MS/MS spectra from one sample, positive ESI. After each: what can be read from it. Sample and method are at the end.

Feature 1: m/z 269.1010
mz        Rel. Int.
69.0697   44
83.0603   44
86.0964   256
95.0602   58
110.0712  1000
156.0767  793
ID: Low-mass fragments fit 156.0767 C6H10N3O2+, 110.0712 C5H8N3+, 95.0602 C5H7N2+, 86.0964 C5H12N+. No formula scored well. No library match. The spectrum may be mixed. Retention 621 s. CE 50.

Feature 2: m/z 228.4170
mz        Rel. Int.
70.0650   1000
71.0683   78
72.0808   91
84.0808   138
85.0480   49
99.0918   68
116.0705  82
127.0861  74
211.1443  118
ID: No formula scored well. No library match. The spectrum may be mixed. Retention 621 s. CE 50.

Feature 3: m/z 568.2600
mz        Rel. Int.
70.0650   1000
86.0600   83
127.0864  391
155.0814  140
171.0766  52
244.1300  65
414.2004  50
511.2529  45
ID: Low-mass fragments fit 171.0766 C7H11N2O3+, 155.0814 C7H11N2O2+, 127.0864 C6H11N2O+, 86.0600 C4H8NO+, 70.0650 C4H8N+. No formula scored well. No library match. The spectrum may be mixed. Retention 622 s. CE 50.

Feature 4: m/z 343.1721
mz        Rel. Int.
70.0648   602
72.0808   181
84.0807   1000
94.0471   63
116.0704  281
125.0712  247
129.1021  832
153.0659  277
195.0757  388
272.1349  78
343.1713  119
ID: Best ion formula, uncertain: C13H23N6O5+. The call may need more than this one scan. Estimated probability 0.77. The spectrum may be mixed. Retention 622 s. CE 50.
Fragment ions: 70.0648: C4H8N+; 72.0808: C4H10N+; 84.0807: C5H10N+; 116.0704: C5H10NO2+; 125.0712: C6H9N2O+; 129.1021: C6H13N2O+; 153.0659: C7H9N2O2+; 195.0757: C9H11N2O3+; 272.1349: C10H18N5O4+; 343.1713: C13H23N6O5+ (precursor)

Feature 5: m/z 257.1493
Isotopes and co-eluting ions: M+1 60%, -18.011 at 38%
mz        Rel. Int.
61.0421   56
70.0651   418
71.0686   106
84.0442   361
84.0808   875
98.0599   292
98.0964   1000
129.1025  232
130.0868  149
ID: Low-mass fragments fit 129.1025 C6H13N2O+, 98.0964 C6H12N+, 98.0599 C5H8NO+, 84.0808 C5H10N+, 84.0442 C4H6NO+, 70.0651 C4H8N+. No formula scored well. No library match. Retention 623 s. CE 50.

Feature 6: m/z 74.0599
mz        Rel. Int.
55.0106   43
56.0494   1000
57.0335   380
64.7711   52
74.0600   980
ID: C3H8NO+; most likely C3H7NO as [M+H]+. No structure assigned. Estimated probability 0.76. Retention 623 s. CE 50.
Chance of each structure for C3H7NO [M+H]+: 2-aminoprop-2-en-1-ol, C=C(N)CO, p=0.28; Propanamide, CCC(N)=O, p=0.12; N-Methylacetamide, CNC(C)=O, p=0.10; something else, p=0.50
Fragment ions: 56.0494: C3H6N+; 57.0335: C3H5O+; 74.0600: C3H8NO+ (precursor)

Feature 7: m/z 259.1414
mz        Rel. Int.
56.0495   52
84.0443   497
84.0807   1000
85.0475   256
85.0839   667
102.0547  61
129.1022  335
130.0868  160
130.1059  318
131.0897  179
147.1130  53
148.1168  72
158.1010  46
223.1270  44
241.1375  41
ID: Low-mass fragments fit 147.1130 C6H15N2O2+, 129.1022 C6H13N2O+, 102.0547 C4H8NO2+, 84.0807 C5H10N+, 84.0443 C4H6NO+, 56.0495 C3H6N+. No formula scored well. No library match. The spectrum may be mixed. Retention 623 s. CE 50.

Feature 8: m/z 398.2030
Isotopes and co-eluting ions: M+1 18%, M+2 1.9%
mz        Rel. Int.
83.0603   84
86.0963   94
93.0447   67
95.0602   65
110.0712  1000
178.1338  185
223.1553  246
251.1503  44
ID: Tentatively CCC(C)C(NC(=O)C(N)Cc1cnc[nH]1)C(=O)NC(CCC(=O)O)C(=O)O or a related isomer (C17H27N5O6, [M+H]+). Estimated probability 0.52. Retention 623 s. CE 50.
Chance of each structure for C17H27N5O6 [M+H]+: CCC(C)C(NC(=O)C(N)Cc1cnc[nH]1)C(=O)NC(CCC(=O)O)C(=O)O, p=0.40; CC(C)CC(NC(=O)C(N)Cc1cnc[nH]1)C(=O)NC(CCC(=O)O)C(=O)O, p=0.08; something else, p=0.52
Fragment ions: 83.0603: C4H7N2+; 86.0963: C5H12N+; 93.0447: C5H5N2+; 95.0602: C5H7N2+; 110.0712: C5H8N3+; 178.1338: C10H16N3+; 223.1553: C11H19N4O+; 251.1503: C12H19N4O2+

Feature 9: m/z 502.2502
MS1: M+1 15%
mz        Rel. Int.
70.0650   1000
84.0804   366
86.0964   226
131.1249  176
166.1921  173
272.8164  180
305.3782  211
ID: C21H36N5O9+; most likely C21H35N5O9 as [M+H]+. No structure assigned. Class: Polypeptides. This scan alone may not settle the call. Estimated probability 0.92. Retention 623 s. CE 50.
Fragment ions: 70.0650: C4H8N+; 84.0804: C5H10N+; 86.0964: C5H12N+

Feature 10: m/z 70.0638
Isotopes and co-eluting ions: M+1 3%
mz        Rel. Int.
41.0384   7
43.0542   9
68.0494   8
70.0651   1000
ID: Best ion formula, uncertain: C4H8N+. Estimated probability 0.88. Retention 623 s. CE 50.
Fragment ions: 41.0384: C3H5+; 43.0542: C3H7+; 70.0651: C4H8N+ (precursor)

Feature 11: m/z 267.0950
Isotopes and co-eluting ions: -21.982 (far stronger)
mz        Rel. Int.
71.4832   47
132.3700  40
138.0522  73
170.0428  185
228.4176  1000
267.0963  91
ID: Best ion formula, uncertain: C10H16N2NaO5+. This scan alone may not settle the call. Much of the strong signal is not assigned to this ion. Retention 623 s. CE 50.

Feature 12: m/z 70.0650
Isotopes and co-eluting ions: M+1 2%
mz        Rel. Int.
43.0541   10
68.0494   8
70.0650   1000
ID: Composition C4H8N+; not identified further. May be an in-source fragment. Estimated probability 0.99. Retention 624 s. CE 50.
Fragment ions: 43.0541: C3H7+; 70.0650: C4H8N+ (precursor)

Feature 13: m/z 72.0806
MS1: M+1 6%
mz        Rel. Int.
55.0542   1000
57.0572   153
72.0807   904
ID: Composition C4H10N+; not identified further. May be an in-source fragment. Estimated probability 1.00. Retention 624 s. CE 50.
Fragment ions: 55.0542: C4H7+; 72.0807: C4H10N+ (precursor)

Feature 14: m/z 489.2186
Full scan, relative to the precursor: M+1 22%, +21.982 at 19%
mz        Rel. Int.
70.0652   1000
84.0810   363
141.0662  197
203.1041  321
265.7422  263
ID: C20H33N4O10+; most likely C10H16N2O5 as [2M+H]+. No structure assigned. Class: Carboxylic acids and derivatives. This ion alone may not settle the call. Estimated probability 0.87. Retention 624 s. CE 50.
Fragment ions: 70.0652: C4H8N+; 84.0810: C5H10N+; 141.0662: C6H9N2O2+

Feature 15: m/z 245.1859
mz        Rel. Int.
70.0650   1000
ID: C12H25N2O3+; most likely C12H24N2O3 as [M+H]+. No structure assigned. Class: Carboxylic acids and derivatives. This scan alone may not settle the call. Estimated probability 0.88. The spectrum may be mixed. Retention 624 s. CE 50.
Fragment ions: 70.0650: C4H8N+

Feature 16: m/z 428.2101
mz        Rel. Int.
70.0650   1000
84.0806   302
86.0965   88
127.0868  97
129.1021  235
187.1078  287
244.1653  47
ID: Low-mass fragments fit 129.1021 C6H13N2O+, 127.0868 C6H11N2O+, 86.0965 C5H12N+, 84.0806 C5H10N+, 70.0650 C4H8N+. No formula scored well. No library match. The spectrum may be mixed. Retention 624 s. CE 50.

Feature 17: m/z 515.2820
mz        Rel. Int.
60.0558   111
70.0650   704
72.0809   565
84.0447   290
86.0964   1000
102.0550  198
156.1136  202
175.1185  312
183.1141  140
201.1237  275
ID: Low-mass fragments fit 102.0550 C4H8NO2+, 86.0964 C5H12N+, 84.0447 C4H6NO+, 72.0809 C4H10N+, 70.0650 C4H8N+. No formula scored well. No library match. The spectrum may be mixed. Retention 624 s. CE 50.

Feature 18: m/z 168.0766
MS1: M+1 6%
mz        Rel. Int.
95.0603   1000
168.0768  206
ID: [M+H]+ of C7H9N3O2, probably Spinacine, O=C(O)C1Cc2[nH]cnc2CN1. Estimated probability 0.86. Retention 625 s. CE 50.
Chance of each structure for C7H9N3O2 [M+H]+: Spinacine, O=C(O)C1Cc2[nH]cnc2CN1, p=0.86; something else, p=0.14
Fragment ions: 95.0603: C5H7N2+; 168.0768: C7H10N3O2+ (precursor)

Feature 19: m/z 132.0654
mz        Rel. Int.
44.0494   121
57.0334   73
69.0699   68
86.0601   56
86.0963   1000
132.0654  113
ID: Composition C5H10NO3+; not identified further. Much of the strong signal is not assigned to this ion. The spectrum may be mixed. Retention 625 s. CE 50.

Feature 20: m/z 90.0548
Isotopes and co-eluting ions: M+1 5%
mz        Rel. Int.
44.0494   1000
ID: C3H8NO2+; most likely C3H7NO2 as [M+H]+. No structure assigned. This scan alone may not settle the call. Estimated probability 0.73. Retention 626 s. CE 50.
Chance of each structure for C3H7NO2 [M+H]+: Alanine, CC(N)C(=O)O, p=0.31; something else, p=0.69
Fragment ions: 44.0494: C2H6N+

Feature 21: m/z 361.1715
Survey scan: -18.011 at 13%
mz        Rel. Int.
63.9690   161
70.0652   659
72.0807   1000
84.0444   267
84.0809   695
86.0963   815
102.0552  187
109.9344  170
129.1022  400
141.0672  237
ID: Best ion formula, uncertain: C14H25N4O7+. The call may need more than this one scan. Estimated probability 0.83. Retention 626 s. CE 50.
Fragment ions: 70.0652: C4H8N+; 72.0807: C4H10N+; 84.0444: C4H6NO+; 84.0809: C5H10N+; 86.0963: C5H12N+; 102.0552: C4H8NO2+; 129.1022: C6H13N2O+

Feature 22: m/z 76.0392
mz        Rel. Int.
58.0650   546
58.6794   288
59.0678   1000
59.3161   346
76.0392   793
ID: Best ion formula, uncertain: C2H6NO2+. Much of the strong signal is not assigned to this ion. Retention 626 s. CE 50.

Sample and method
Source: Escherichia coli
MS platform: Thermo Orbitrap Exploris 240
Time: 2 h
Material: culture supernatant
Strain: clinical isolate
Dose: 4x MIC
Data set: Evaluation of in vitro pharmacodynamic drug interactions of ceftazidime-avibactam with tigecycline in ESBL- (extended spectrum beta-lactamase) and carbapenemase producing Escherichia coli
